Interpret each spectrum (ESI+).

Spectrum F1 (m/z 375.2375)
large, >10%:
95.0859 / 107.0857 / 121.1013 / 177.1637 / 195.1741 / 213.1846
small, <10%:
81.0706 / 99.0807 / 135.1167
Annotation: [M+H]+ of C19H34O7; a weak lead is Tsangane L 3-glucoside, CC1=C(CCC(C)O)C(C)(C)CC(OC2OC(CO)C(O)C(O)C2O)C1 or something close to it. Likely class: Prenol lipids. (p = 0.65). Eluted at 206 s.
Chance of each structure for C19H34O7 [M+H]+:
  Tsangane L 3-glucoside, CC1=C(CCC(C)O)C(C)(C)CC(OC2OC(CO)C(O)C(O)C2O)C1: 0.34
  CC1=C(CCC(C)OC2OC(CO)C(O)C(O)C2O)C(C)(C)CC(O)C1: 0.12
  something else: 0.54
Annotated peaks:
  213.1846: C13H25O2+
  195.1741: C13H23O+
  177.1637: C13H21+
  135.1167: C10H15+
  121.1013: C9H13+
  107.0857: C8H11+
  99.0807: C6H11O+
  95.0859: C7H11+
  81.0706: C6H9+

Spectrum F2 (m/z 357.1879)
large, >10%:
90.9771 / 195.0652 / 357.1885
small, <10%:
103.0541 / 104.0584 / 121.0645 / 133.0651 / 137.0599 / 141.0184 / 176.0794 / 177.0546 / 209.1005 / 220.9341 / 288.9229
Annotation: Low-mass fragments fit 141.0184 C6H5O4+, 137.0599 C8H9O2+, 121.0645 C8H9O+, 103.0541 C8H7+. No confident formula. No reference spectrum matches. Eluted at 208 s.

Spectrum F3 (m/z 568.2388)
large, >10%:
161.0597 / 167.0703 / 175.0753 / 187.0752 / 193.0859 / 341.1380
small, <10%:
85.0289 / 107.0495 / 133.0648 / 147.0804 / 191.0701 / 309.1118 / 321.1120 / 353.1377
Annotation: [M+NH4]+ of C27H34O12; a weak lead is COc1cc(C2Oc3c(OC)cc(C=CCO)cc3C2COC2OC(CO)C(O)C(O)C2O)cc(OC)c1O or something close to it. Likely class: 2-arylbenzofuran flavonoids. (p = 0.52). Eluted at 209 s.
Annotated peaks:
  341.1380: C20H21O5+
  309.1118: C19H17O4+
  193.0859: C11H13O3+
  191.0701: C11H11O3+
  187.0752: C12H11O2+
  175.0753: C11H11O2+
  167.0703: C9H11O3+
  161.0597: C10H9O2+
  147.0804: C10H11O+
  133.0648: C9H9O+
  107.0495: C7H7O+
  85.0289: C4H5O2+

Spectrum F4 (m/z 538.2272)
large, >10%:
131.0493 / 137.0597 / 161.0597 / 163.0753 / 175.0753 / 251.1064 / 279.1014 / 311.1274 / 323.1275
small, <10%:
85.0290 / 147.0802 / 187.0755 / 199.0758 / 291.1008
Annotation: [M+NH4]+ of C26H32O11; a weak lead is COc1cc(C2Oc3c(OC)cc(C=CCO)cc3C2COC2OC(CO)C(O)C(O)C2O)ccc1O or something close to it. Likely class: 2-arylbenzofuran flavonoids. (p = 0.52). Eluted at 211 s.
Chance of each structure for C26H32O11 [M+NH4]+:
  Dehydrodiconiferyl alcohol 4-O-beta-D-glucopyranoside, COc1cc(C2Oc3c(OC)cc(C=CCO)cc3C2CO)ccc1OC1OC(CO)C(O)C(O)C1O: 0.30
  COc1cc(C2Oc3c(OC)cc(C=CCO)cc3C2COC2OC(CO)C(O)C(O)C2O)ccc1O: 0.05
  COc1cc(C2Oc3c(OC)cc(C=CCOC4OC(CO)C(O)C(O)C4O)cc3C2CO)ccc1O: 0.05
  something else: 0.60
Annotated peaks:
  311.1274: C19H19O4+
  291.1008: C19H15O3+
  279.1014: C18H15O3+
  251.1064: C17H15O2+
  199.0758: C13H11O2+
  187.0755: C12H11O2+
  175.0753: C11H11O2+
  163.0753: C10H11O2+
  161.0597: C10H9O2+
  147.0802: C10H11O+
  137.0597: C8H9O2+
  131.0493: C9H7O+
  85.0290: C4H5O2+

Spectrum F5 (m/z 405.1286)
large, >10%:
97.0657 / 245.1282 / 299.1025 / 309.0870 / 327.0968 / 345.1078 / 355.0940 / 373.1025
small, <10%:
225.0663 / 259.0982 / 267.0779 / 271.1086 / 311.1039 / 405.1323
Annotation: C19H21N2O8+; most likely C19H20N2O8 as [M+H]+. No structure assigned. (p = 0.84). Eluted at 213 s.
Annotated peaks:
  405.1323: C19H21N2O8+ (precursor)
  373.1025: C18H17N2O7+ (loss of CH4O)
  345.1078: C17H17N2O6+ (loss of C2H4O2)
  327.0968: C17H15N2O5+ (loss of C2H6O3)
  309.0870: C17H13N2O4+ (loss of C2H8O4)
  299.1025: C16H15N2O4+
  271.1086: C15H15N2O3+
  245.1282: C14H17N2O2+
  225.0663: C13H9N2O2+
  97.0657: C6H9O+

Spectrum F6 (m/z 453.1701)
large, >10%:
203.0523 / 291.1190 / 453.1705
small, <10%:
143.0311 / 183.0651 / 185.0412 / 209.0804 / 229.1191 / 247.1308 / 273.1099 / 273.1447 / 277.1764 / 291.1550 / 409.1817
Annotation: Precursor loses CO2 to 409.1817, C6H10O5 to 291.1190. No confident formula. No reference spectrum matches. Eluted at 214 s.

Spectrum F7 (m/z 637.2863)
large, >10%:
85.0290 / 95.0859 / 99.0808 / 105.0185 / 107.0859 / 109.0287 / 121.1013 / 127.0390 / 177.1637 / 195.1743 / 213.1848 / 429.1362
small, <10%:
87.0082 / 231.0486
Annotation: Low-mass fragments fit 127.0390 C6H7O3+, 121.1013 C9H13+, 109.0287 C6H5O2+, 107.0859 C8H11+, 105.0185 C3H5O4+, 99.0808 C6H11O+, 95.0859 C7H11+, 87.0082 C3H3O3+, 85.0290 C4H5O2+. Formula candidates: C27H50NaO13S+ 0.15. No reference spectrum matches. Eluted at 222 s.

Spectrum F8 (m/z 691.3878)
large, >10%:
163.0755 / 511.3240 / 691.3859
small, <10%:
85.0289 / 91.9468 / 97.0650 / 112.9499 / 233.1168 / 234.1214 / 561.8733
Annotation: C32H60NaO14+; most likely C32H60O14 as [M+Na]+. No structure assigned. Another ion of the same compound would help confirm this. (p = 0.82). Eluted at 226 s.
Annotated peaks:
  691.3859: C32H60NaO14+ (precursor)
  511.3240: C26H48NaO8+
  233.1168: C14H17O3+
  163.0755: C10H11O2+
  97.0650: C6H9O+
  85.0289: C4H5O2+

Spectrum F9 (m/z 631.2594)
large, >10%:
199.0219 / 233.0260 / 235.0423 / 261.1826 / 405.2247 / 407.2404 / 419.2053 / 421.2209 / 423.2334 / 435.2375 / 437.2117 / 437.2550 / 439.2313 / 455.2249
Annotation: C27H44NaO15+; most likely C27H44O15 as [M+Na]+. No structure assigned. A better scan would help confirm this. (p = 0.74). Eluted at 228 s.
Annotated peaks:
  455.2249: C21H36NaO9+
  439.2313: C21H36NaO8+
  437.2550: C24H37O7+
  435.2375: C24H35O7+
  421.2209: C21H34NaO7+
  419.2053: C21H32NaO7+
  407.2404: C21H36NaO6+
  405.2247: C21H34NaO6+
  261.1826: C15H26NaO2+
  235.0423: C6H12NaO8+
  233.0260: C6H10NaO8+
  199.0219: C6H8NaO6+

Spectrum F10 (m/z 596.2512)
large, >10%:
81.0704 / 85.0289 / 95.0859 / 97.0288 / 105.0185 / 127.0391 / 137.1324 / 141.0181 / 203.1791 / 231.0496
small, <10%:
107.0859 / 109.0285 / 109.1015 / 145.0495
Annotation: Low-mass fragments fit 145.0495 C6H9O4+, 141.0181 C6H5O4+, 137.1324 C10H17+, 127.0391 C6H7O3+, 109.1015 C8H13+, 109.0285 C6H5O2+, 107.0859 C8H11+, 105.0185 C3H5O4+, 97.0288 C5H5O2+, 95.0859 C7H11+, 85.0289 C4H5O2+, 81.0704 C6H9+. No confident formula. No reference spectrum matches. Eluted at 233 s.

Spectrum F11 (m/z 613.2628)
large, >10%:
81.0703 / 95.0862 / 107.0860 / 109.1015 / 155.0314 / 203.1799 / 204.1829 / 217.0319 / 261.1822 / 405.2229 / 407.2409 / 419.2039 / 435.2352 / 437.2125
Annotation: Low-mass fragments fit 109.1015 C8H13+, 107.0860 C8H11+, 81.0703 C6H9+. No confident formula. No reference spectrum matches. Eluted at 234 s.

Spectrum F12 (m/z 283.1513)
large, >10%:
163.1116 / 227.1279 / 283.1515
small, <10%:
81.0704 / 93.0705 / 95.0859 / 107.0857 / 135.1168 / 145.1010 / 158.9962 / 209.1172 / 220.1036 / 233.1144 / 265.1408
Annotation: Precursor loses H2O to 265.1408. Formula candidates: C13H24NaO5+ 0.51. Top candidate: [M+Na]+ of C13H24O5. Under C13H24NaO5+: fragments: 265.1408 C13H22NaO4+, 227.1279 C12H19O4+, 209.1172 C12H17O3+, 163.1116 C11H15O+, 145.1010 C11H13+, 135.1168 C10H15+, 107.0857 C8H11+, 95.0859 C7H11+, 93.0705 C7H9+, 81.0704 C6H9+. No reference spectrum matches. Eluted at 234 s.

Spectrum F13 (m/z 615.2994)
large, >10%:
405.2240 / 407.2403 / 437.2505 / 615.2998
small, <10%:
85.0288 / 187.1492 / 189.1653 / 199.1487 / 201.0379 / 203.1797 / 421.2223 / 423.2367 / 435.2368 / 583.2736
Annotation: Precursor loses CH4O to 583.2736, C6H12O6 to 435.2368. Low-mass fragments fit 85.0288 C4H5O2+. No confident formula. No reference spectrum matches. Eluted at 235 s.

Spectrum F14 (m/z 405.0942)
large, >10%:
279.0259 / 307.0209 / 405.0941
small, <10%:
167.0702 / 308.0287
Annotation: C21H18NaO7+; most likely C21H18O7 as [M+Na]+. No structure assigned. (p = 0.74). Eluted at 239 s.
Annotated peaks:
  405.0941: C21H18NaO7+ (precursor)
  308.0287: C15H9NaO6+•
  307.0209: C15H8NaO6+ (loss of C6H10O)
  279.0259: C14H8NaO5+
  167.0702: C9H11O3+

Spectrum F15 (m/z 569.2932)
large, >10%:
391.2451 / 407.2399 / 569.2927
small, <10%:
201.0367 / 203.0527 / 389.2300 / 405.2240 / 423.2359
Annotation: C27H46NaO11+; most likely C27H46O11 as [M+Na]+. No structure assigned. (p = 0.90). Eluted at 239 s.
Annotated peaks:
  569.2927: C27H46NaO11+ (precursor)
  423.2359: C21H36NaO7+
  407.2399: C21H36NaO6+
  405.2240: C21H34NaO6+
  391.2451: C21H36NaO5+
  389.2300: C21H34NaO5+
  203.0527: C6H12NaO6+
  201.0367: C6H10NaO6+

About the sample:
Organism or sample type: Stachytarpheta cayennensis
MS platform: Q Exactive
This injection: latitude and longitude as deposited: 21.63 N, 158.04 W; method: C18 reverse phase, positive mode, Q Exactive; material: plant; extract: methanol-water (4:1)
Title: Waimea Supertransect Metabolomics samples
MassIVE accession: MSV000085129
